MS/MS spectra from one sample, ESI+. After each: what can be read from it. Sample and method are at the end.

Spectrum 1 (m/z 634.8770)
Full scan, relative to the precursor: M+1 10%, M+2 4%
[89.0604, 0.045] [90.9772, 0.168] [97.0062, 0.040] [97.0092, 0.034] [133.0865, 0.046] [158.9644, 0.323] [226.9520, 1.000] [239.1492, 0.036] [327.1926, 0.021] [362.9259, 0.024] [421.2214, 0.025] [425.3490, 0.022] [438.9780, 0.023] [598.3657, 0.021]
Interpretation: Reads as inorganic or metal-containing ion. Retention 11.3 min. CE 27.5.

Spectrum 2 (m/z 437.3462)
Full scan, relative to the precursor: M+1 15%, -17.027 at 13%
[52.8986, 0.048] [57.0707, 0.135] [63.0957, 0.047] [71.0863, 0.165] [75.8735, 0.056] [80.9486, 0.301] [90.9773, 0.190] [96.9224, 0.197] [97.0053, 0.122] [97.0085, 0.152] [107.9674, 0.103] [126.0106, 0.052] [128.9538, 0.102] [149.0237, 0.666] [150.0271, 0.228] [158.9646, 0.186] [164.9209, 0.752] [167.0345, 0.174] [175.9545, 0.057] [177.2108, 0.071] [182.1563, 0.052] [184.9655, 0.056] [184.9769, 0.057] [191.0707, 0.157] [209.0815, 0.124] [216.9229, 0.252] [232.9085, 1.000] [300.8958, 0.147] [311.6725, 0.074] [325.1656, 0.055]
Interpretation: The ion is C26H46NO4+. What was isolated is the M+1 isotope of that ion. Retention 11.2 min. CE 27.5.

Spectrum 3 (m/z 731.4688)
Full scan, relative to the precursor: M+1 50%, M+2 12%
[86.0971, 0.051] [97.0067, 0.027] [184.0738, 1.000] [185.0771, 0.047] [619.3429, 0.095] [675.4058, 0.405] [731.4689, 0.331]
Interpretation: Neutral losses: C4H8 to 675.4058. Low-mass fragments fit 86.0971 C5H12N+. Retention 11.3 min. CE 27.5.

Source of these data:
Organism: Homo sapiens
MS platform: Thermo Q Exactive Orbitrap
Sample metadata: material: Adipocyte spheroids; time: day 19; treatment: adipogenic differentiation cocktail; method: ACN phase; reversed phase C18; positive mode; extract: ACN phase; strain: TERT-hWA
Dataset: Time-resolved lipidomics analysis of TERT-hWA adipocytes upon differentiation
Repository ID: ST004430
